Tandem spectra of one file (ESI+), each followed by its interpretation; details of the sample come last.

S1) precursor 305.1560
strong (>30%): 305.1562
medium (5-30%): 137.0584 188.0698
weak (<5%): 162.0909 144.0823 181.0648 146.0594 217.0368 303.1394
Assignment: Tentative composition C12H26NaO7+. Another ion of the same compound would help confirm this. Retention 1.9 min.

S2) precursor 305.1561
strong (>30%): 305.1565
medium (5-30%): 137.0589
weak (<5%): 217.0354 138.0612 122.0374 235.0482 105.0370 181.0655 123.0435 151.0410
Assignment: Likely Hexaethylene glycol, OCCOCCOCCOCCOCCOCCO (C12H26O7, [M+Na]+). Another ion of the same compound would help confirm this. Retention 2.0 min.
Peaks:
137.0589 = C8H9O2+
305.1565 = C12H26NaO7+ precursor

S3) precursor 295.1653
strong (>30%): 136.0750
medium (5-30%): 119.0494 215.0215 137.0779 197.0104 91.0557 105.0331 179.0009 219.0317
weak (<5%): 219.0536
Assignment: Ion C15H23N2O4+, likely [M+H]+ of C15H22N2O4; structure open. A better scan would help confirm this. Retention 2.1 min.
Peaks:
105.0331 = C7H5O+
119.0494 = C8H7O+
136.0750 = C8H10NO+

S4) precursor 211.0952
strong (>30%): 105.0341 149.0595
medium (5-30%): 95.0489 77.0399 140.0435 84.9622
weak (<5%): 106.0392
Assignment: Tentative composition C11H15O4+. A better scan would help confirm this. Retention 2.1 min.

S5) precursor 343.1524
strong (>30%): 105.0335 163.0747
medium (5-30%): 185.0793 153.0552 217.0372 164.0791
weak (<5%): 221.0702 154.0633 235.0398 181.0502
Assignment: Tentatively Di(propylene glycol) dibenzoate, CC(COCC(C)OC(=O)c1ccccc1)OC(=O)c1ccccc1 (C20H22O5, [M+H]+). Likely class: Benzene and substituted derivatives. Retention 2.1 min.
Possible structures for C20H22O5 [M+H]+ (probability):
Di(propylene glycol) dibenzoate, CC(COCC(C)OC(=O)c1ccccc1)OC(=O)c1ccccc1 (59%)
2-(2-benzoyloxypropoxy)propyl benzoate, CC(COC(=O)c1ccccc1)OCC(C)OC(=O)c1ccccc1 (11%)
3-(3-benzoyloxypropoxy)propyl benzoate, O=C(OCCCOCCCOC(=O)c1ccccc1)c1ccccc1 (10%)
2-(1-benzoyloxypropan-2-yloxy)propyl benzoate, CC(COC(=O)c1ccccc1)OC(C)COC(=O)c1ccccc1 (9%)
not listed (11%)
Peaks:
105.0335 = C7H5O+
163.0747 = C10H11O2+
185.0793 = C9H13O4+

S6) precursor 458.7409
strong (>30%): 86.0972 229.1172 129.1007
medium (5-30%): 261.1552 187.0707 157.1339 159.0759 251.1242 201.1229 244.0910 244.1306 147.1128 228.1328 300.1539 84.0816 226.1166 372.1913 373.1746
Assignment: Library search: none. Formula: undetermined. Low-mass fragments fit 159.0759 C6H11N2O3+. Retention 2.3 min.

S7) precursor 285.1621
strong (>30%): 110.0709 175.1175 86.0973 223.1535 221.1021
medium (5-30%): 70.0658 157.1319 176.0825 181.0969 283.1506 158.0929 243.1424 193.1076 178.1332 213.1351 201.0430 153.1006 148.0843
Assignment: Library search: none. Formula: undetermined. Low-mass fragments fit 70.0658 C4H8N+. Often a marker: 70.0658 (proline immonium); isomers are possible. Retention 2.4 min.

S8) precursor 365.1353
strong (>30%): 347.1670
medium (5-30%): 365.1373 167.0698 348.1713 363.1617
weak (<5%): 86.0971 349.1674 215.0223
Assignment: Tentative composition C20H22NaO5+. Another ion of the same compound would help confirm this. Some main peaks are unassigned, so the spectrum may be mixed. Retention 2.4 min.

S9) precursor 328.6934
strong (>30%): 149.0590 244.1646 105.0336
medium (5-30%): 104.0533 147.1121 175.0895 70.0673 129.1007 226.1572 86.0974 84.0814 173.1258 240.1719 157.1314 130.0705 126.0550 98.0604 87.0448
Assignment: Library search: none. Formula: undetermined. Low-mass fragments fit 126.0550 C6H8NO2+, 98.0604 C5H8NO+, 84.0814 C5H10N+. Retention 2.5 min.

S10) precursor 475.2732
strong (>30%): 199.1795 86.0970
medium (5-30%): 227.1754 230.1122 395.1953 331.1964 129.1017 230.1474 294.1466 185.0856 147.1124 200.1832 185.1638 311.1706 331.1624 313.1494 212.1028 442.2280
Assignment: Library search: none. Formula: undetermined. Low-mass fragments fit 147.1124 C6H15N2O2+, 86.0970 C5H12N+. Often a marker: 86.0970 (leucine or isoleucine immonium); isomers are possible. Retention 2.6 min.

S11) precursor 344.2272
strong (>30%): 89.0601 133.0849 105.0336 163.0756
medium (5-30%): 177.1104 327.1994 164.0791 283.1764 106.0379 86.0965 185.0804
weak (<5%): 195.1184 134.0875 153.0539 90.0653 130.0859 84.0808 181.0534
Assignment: Likely heptaethylene glycol, OCCOCCOCCOCCOCCOCCOCCO (C14H30O8, [M+NH4]+). Likely class: Organooxygen compounds. Retention 2.6 min.
Possible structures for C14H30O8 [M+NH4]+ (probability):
heptaethylene glycol, OCCOCCOCCOCCOCCOCCOCCO (88%)
not listed (12%)
Peaks:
89.0601 = C4H9O2+ from *CCOCCO
105.0336 = C7H5O+
133.0849 = C6H13O3+ from *CCOCCOCCO
163.0756 = C10H11O2+
177.1104 = C8H17O4+ from *CCOCCOCCOCCO
185.0804 = C9H13O4+
327.1994 = C14H31O8+ (loss of NH3)

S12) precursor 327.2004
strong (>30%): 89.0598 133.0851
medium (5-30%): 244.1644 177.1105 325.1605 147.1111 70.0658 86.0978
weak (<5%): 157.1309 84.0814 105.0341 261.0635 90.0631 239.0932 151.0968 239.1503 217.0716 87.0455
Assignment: C14H30O8, seen as [M+H]+; assigned to heptaethylene glycol, OCCOCCOCCOCCOCCOCCOCCO. A better scan would help confirm this. Retention 2.6 min.
Possible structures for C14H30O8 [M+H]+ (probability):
heptaethylene glycol, OCCOCCOCCOCCOCCOCCOCCO (93%)
not listed (7%)
Peaks:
89.0598 = C4H9O2+ from *CCOCCO
133.0851 = C6H13O3+ from *CCOCCOCCO
177.1105 = C8H17O4+ from *CCOCCOCCOCCO

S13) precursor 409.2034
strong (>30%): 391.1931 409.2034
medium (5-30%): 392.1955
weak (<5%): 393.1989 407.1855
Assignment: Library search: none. Formula: undetermined. Neutral losses: H2O to 391.1931. Retention 2.7 min.

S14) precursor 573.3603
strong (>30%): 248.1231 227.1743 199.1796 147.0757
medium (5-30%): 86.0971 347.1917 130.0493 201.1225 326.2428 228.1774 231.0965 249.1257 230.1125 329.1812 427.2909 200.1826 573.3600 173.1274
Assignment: Tentatively CCC(C)C(NC(=O)C(N)CC(C)C)C(=O)NC(C(=O)NC(C(=O)NC(CCC(N)=O)C(=O)O)C(C)O)C(C)C or a related isomer (C26H48N6O8, [M+H]+). Retention 2.8 min.
Possible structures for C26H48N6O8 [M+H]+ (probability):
CCC(C)C(NC(=O)C(N)CC(C)C)C(=O)NC(C(=O)NC(C(=O)NC(CCC(N)=O)C(=O)O)C(C)O)C(C)C (25%)
not listed (75%)
Peaks:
86.0971 = C5H12N+
130.0493 = C5H8NO3+
147.0757 = C5H11N2O3+
173.1274 = C8H17N2O2+
199.1796 = C11H23N2O+
201.1225 = C9H17N2O3+
227.1743 = C12H23N2O2+
230.1125 = C9H16N3O4+
231.0965 = C9H15N2O5+
248.1231 = C9H18N3O5+
326.2428 = C17H32N3O3+
329.1812 = C14H25N4O5+
347.1917 = C14H27N4O6+
427.2909 = C21H39N4O5+
573.3600 = C26H49N6O8+ precursor

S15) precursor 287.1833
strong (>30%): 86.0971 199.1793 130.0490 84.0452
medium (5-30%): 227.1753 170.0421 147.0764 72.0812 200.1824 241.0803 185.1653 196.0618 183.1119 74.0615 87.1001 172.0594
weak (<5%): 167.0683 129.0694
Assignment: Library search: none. Formula: undetermined. Low-mass fragments fit 72.0812 C4H10N+. Retention 2.8 min.

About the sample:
Sample origin: Homo sapiens
Mass spectrometer: maXis
Preparation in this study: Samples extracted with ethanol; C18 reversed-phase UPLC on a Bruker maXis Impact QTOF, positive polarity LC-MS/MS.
Clinical group: healthy late preterm infant
Method: C18 RP-UPLC maXis Impact positive mode
Material: oral cavity swab
